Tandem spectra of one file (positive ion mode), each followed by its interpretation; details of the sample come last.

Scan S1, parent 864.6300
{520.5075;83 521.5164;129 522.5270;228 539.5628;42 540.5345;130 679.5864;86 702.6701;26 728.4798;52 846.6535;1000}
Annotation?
Ion formula probably C46H88NO13+. The selected precursor is its M+2 isotope peak. Elutes at 2194 s.

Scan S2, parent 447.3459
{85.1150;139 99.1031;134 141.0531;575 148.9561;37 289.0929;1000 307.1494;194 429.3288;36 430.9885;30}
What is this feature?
Ion formula probably C28H47O4+. A better scan would help confirm this. Some main peaks are unassigned, so the spectrum may be mixed. Elutes at 1939 s.

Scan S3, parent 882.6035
{184.1067;126 283.0094;477[C11H7O9+] 622.6005;1000[C44H78O+•] 623.5326;140 683.6583;126 741.7123;115 795.5499;311 796.5569;152 864.5604;476 865.4299;189}
Best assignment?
Probably PI 36:1, C45H85O13P, as [M+NH4]+. This ion alone may not settle the call. Estimated probability 0.74. Elutes at 1955 s.

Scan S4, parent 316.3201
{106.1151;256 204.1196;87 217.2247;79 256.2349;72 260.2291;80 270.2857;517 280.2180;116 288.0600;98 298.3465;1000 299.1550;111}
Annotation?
Ion formula probably C19H42NO2+. Elutes at 1922 s.

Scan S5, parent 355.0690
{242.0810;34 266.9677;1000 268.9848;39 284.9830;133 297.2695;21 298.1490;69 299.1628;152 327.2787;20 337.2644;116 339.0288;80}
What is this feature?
Likely siloxane background ion. A better scan would help confirm this. Estimated probability 0.93. Elutes at 2145 s.

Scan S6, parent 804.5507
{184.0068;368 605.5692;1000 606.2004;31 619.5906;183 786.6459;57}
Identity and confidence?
Ion formula probably C46H79NO8P+. A better scan would help confirm this. Elutes at 1958 s.

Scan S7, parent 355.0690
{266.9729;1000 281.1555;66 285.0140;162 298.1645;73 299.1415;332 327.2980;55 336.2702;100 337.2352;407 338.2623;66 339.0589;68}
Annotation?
Likely siloxane background ion. A better scan would help confirm this. Estimated probability 0.93. Elutes at 1856 s.

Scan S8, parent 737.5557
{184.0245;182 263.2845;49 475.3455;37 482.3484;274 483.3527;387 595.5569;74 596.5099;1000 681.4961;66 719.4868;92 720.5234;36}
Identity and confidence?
Ion formula probably C42H78N2O6P+. A better scan would help confirm this. Elutes at 2073 s.

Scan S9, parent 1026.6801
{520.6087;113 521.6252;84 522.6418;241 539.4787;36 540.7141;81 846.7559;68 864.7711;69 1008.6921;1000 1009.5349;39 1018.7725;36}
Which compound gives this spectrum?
Ion formula probably C52H98NO18+. The selected precursor is its M+2 isotope peak. Elutes at 2111 s.

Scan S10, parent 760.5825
{184.0157;1000[C7H7NO3P+] 506.4421;190 575.4984;68 605.5912;24 606.5767;314 619.5283;96[C39H71O5+] 742.6078;41 743.5737;24}
What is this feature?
A weak lead: PC 34:1, C42H82NO8P, [M+H]+. Estimated probability 0.63. Elutes at 1946 s.

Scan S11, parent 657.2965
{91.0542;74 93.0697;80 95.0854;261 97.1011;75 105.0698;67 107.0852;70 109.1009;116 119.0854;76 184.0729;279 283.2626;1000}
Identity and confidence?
Tentative formulas, best first: C28H49O17+ (score 0.53, explains 97%). Top candidate: [M+H]+ of C28H48O17. Under C28H49O17+: fragment formulas: 283.2626 C18H35O2+, 119.0854 C9H11+, 109.1009 C8H13+, 107.0852 C8H11+, 105.0698 C8H9+, 97.1011 C7H13+, 95.0854 C7H11+, 93.0697 C7H9+, 91.0542 C7H7+. Elutes at 1913 s.

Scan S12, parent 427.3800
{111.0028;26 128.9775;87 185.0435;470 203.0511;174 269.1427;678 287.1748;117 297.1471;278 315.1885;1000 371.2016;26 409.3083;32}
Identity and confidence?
Composition C26H51O4+; not identified further. A better scan would help confirm this. Some main peaks are unassigned, so the spectrum may be mixed. Elutes at 1962 s.

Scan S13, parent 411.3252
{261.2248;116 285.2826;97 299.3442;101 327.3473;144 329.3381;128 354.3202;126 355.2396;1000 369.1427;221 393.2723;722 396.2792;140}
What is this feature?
Ion formula probably C28H43O2+. A better scan would help confirm this. Elutes at 2110 s.

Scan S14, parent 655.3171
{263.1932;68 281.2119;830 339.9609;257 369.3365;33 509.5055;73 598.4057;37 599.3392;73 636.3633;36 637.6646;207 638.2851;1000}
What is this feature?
Tentative formulas, best first: C31H53NaO11P+ (score 0.19, explains 65%). Elutes at 2440 s.

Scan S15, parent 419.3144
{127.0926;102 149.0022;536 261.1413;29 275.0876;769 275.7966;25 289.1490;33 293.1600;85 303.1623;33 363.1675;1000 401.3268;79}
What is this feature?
Composition C26H43O4+; not identified further. A better scan would help confirm this. Some main peaks are unassigned, so the spectrum may be mixed. Elutes at 1875 s.

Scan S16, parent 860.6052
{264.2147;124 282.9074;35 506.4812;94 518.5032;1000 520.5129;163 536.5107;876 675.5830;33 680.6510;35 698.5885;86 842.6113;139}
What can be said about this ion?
Composition C46H86NO13+; not identified further. A better scan would help confirm this. Elutes at 1929 s.

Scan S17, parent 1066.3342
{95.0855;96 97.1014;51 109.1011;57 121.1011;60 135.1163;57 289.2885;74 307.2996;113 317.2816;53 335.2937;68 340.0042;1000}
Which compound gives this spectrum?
Low-mass fragments fit 135.1163 C10H15+, 121.1011 C9H13+, 109.1011 C8H13+, 97.1014 C7H13+, 95.0855 C7H11+. Elutes at 2062 s.

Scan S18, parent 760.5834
{183.9951;1000 506.4098;62 522.3563;72[C26H53NO7P+] 575.5259;70 605.5726;21 606.5726;268 619.5276;51[C39H71O5+] 742.5792;115 743.5046;27}
Identity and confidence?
Likely formula C42H82NO8P ([M+H]+, ion C42H83NO8P+). Class: Glycerophospholipids. Estimated probability 0.75. Elutes at 2011 s.

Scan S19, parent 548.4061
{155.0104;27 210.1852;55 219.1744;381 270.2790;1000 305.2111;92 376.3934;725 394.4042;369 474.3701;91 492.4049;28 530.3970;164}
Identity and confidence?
Tentative formulas, best first: C31H54N3O5+ (score 0.44, explains 94%); C34H55NNaO3+ (score 0.08, explains 91%). Losses from the precursor: H2O to 530.3970. Elutes at 1864 s.

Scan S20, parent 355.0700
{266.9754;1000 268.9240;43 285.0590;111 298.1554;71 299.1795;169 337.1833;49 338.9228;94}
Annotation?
Likely siloxane background ion. A better scan would help confirm this. Estimated probability 0.92. Elutes at 2216 s.

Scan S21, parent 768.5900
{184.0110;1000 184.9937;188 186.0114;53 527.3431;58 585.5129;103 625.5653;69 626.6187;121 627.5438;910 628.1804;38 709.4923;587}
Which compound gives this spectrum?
Ion formula probably C44H83NO7P+. Some main peaks are unassigned, so the spectrum may be mixed. Elutes at 2443 s.

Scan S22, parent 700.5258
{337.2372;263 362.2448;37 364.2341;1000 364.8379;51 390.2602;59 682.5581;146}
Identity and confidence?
Ion formula probably C39H75NO7P+. Elutes at 2609 s.

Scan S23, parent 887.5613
{269.2684;26 282.9659;523 341.3294;38 343.2047;39 603.3518;26 605.5612;225[C36H78O4P+] 627.5466;1000 645.6281;38 756.6017;37 869.6544;48}
Best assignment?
Likely formula C47H83O13P ([M+H]+, ion C47H84O13P+). A better scan would help confirm this. Estimated probability 0.77. Elutes at 2078 s.

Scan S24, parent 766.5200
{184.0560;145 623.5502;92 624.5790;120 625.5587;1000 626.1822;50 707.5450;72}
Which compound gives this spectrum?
Ion formula probably C43H75NO8P+. The selected precursor is its M+2 isotope peak. Elutes at 2193 s.

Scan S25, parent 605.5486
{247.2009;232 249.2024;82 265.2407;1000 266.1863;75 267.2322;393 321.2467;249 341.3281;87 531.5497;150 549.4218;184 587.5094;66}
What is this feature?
Composition C39H73O4+; not identified further. A better scan would help confirm this. Elutes at 2372 s.

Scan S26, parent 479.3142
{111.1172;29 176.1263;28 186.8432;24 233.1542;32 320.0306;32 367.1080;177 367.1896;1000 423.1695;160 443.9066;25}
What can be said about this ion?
Tentative formulas, best first: C31H43O4+ (score 0.45, explains 48%). Elutes at 1867 s.

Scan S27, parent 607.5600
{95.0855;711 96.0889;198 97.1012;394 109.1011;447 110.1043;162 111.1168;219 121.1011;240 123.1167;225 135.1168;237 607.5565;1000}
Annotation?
Low-mass fragments fit 135.1168 C10H15+, 123.1167 C9H15+, 121.1011 C9H13+, 111.1168 C8H15+, 109.1011 C8H13+, 97.1012 C7H13+, 95.0855 C7H11+. Elutes at 1916 s.

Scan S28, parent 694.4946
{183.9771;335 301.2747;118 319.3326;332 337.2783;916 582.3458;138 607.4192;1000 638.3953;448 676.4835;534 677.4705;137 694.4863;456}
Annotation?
Losses from the precursor: NH3 to 677.4705, H2O to 676.4835. Elutes at 1857 s.

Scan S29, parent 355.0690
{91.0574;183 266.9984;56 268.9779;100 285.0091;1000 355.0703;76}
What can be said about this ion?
Likely siloxane background ion. Estimated probability 0.95. Elutes at 2064 s.

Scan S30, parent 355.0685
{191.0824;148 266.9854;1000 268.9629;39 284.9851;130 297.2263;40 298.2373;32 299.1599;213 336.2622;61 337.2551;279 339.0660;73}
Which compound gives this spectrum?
Likely siloxane background ion. A better scan would help confirm this. Estimated probability 0.93. Elutes at 2000 s.

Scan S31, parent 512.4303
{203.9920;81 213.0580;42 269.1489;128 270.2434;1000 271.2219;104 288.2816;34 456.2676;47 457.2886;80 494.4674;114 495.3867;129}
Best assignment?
Tentative formulas, best first: C30H58NO5+ (score 0.29, explains 40%). Elutes at 1851 s.

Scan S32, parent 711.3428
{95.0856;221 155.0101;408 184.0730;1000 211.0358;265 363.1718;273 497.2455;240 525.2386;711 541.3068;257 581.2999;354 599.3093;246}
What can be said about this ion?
Low-mass fragments fit 95.0856 C7H11+. Elutes at 1863 s.

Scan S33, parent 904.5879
{299.0215;86 308.0425;112[C14H13O6P+•] 577.5280;193[C34H74O4P+] 603.4928;563[C38H68O3P+] 604.7051;190 605.5828;1000[C40H77O3+] 631.6949;142 845.6377;332 886.6455;453 887.8303;521}
Which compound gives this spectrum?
A weak lead: PI 38:4, C47H83O13P, [M+NH4]+. A better scan would help confirm this. Estimated probability 0.69. Elutes at 2116 s.

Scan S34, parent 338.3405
{95.0854;700[C7H11+] 97.1011;1000[C7H13+] 109.1010;507[C8H13+] 111.1166;529[C8H15+] 114.0911;479[C6H12NO+] 121.1010;584[C9H13+] 135.1166;793[C10H15+] 149.1322;509[C11H17+] 303.3040;500[C22H39+] 338.3409;781[C22H44NO+ precursor]}
What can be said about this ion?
Likely formula C22H43NO ([M+H]+, ion C22H44NO+). Class: Fatty Acyls. Estimated probability 0.98. Elutes at 1926 s.

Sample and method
Source: Homo sapiens
Mass spectrometer: LTQ Orbitrap Velos
Preparation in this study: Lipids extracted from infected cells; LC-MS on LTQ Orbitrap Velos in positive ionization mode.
Treatment: icSARS-CoV delta ORF6 mutant infection
Strain: 2B4
Material: cells
Time: 60 h post-infection
Dose: MOI 5
Method: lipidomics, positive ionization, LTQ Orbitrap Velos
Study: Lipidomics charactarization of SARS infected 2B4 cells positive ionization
